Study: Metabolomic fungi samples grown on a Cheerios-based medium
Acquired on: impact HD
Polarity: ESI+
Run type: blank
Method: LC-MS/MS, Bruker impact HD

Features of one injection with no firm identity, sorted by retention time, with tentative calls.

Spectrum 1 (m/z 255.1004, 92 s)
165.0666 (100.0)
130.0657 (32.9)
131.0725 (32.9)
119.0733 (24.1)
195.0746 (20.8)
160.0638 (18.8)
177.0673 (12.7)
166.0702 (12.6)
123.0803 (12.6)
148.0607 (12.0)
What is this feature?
Fragments with one fitting formula: 130.0657 C9H8N+.

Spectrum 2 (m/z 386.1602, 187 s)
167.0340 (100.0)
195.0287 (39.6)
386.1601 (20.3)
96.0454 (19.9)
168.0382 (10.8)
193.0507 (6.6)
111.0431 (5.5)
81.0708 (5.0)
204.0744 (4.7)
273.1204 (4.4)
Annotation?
Ion C21H24NO6+, likely [M+H]+ of C21H23NO6; structure open.
Peak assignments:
- 81.0708: C6H9+
- 96.0454: C5H6NO+
- 167.0340: C8H7O4+
- 193.0507: C10H9O4+
- 195.0287: C9H7O5+
- 386.1601: C21H24NO6+ (precursor)

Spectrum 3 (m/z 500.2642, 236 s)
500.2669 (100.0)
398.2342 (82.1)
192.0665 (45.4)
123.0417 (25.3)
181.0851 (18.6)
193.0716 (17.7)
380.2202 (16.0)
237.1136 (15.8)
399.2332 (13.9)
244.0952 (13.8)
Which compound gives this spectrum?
Tentative composition C28H38NO7+.
Peak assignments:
- 192.0665: C10H10NO3+
- 244.0952: C11H16O6+•
- 380.2202: C21H32O6+•
- 398.2342: C24H32NO4+
- 500.2669: C28H38NO7+ (precursor)

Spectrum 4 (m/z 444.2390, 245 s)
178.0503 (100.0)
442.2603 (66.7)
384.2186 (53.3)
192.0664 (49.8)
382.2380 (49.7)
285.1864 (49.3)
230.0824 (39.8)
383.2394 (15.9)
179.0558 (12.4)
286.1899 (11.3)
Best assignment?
[M+H]+ of C25H33NO6; a weak lead is Stachyin A, CC(=O)OC1CC2(C)C(CCC(C)C23Cc2c(O)cc4c(c2O3)CNC4=O)C(C)(C)C1O or something close to it. Class: Isoindoles and derivatives.
Structure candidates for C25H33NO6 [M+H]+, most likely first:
- Stachyin A, CC(=O)OC1CC2(C)C(CCC(C)C23Cc2c(O)cc4c(c2O3)CNC4=O)C(C)(C)C1O: 0.06
- Chartarlactam K, CC(=O)OC1C(O)CC2(C)C(CCC(C)C23Cc2c(O)cc4c(c2O3)CNC4=O)C1(C)C: 0.04
- something else: 0.90
Peak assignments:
- 178.0503: C9H8NO3+
- 192.0664: C10H10NO3+
- 230.0824: C13H12NO3+
- 285.1864: C19H25O2+
- 382.2380: C24H32NO3+ (CH2O3 lost)
- 384.2186: C23H30NO4+ (C2H4O2 lost)

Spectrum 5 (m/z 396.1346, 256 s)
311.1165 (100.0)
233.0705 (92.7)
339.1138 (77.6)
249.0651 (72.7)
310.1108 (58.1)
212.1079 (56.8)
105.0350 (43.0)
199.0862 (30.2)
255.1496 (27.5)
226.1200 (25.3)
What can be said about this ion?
[M+H]+ of C24H17N3O3, probably CN1C(=O)c2ccccc2-n2c(nc3ccccc3c2=O)C12OC2c1ccccc1.

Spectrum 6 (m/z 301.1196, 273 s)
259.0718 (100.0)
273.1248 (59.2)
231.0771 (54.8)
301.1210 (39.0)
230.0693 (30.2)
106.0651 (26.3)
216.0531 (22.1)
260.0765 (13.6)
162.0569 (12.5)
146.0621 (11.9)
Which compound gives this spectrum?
Tentative composition C16H17N2O4+.
Peak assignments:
- 106.0651: C7H8N+
- 216.0531: C11H8N2O3+•
- 230.0693: C12H10N2O3+•
- 231.0771: C12H11N2O3+ (C4H6O lost)
- 259.0718: C13H11N2O4+ (C3H6 lost)
- 273.1248: C15H17N2O3+ (CO lost)
- 301.1210: C16H17N2O4+ (precursor)

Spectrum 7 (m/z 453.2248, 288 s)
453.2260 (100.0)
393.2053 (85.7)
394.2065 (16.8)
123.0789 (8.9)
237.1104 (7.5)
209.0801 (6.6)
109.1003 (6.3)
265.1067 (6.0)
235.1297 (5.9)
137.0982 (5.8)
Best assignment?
Tentative composition C25H34NaO6+.
Peak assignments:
- 123.0789: C6H12NaO+
- 393.2053: C23H30NaO4+ (C2H4O2 lost)
- 453.2260: C25H34NaO6+ (precursor)

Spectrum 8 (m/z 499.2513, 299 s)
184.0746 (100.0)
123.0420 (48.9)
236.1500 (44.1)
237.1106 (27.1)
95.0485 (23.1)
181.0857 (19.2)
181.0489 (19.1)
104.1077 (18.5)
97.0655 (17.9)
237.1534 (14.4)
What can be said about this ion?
Fragments with one fitting formula: 104.1077 C5H14NO+, 97.0655 C6H9O+.

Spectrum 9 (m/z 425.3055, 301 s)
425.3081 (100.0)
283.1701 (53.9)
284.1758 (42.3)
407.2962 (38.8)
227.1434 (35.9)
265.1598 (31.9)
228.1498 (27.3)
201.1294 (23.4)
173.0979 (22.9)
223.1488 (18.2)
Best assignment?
Composition C28H41O3+; not identified further.
